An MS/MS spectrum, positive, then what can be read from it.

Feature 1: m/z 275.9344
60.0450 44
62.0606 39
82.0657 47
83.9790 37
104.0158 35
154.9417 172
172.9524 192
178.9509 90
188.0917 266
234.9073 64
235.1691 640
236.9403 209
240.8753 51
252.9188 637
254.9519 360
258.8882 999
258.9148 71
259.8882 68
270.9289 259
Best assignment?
Likely inorganic or metal-containing ion. Elutes at 150 s.

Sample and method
Organism: Clostridium difficile
MS platform: UHPLC dionex 3000- qExactive Focus
Time: 6 h exponential growth
Medium: sporulation medium
Material: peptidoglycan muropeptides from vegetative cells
Strain: 630Δerm
Study: 2020 LCMS CdifficilePGs deacetylation
Keywords: N-deacetylase, Lysozyme, peptidoglycan
MassIVE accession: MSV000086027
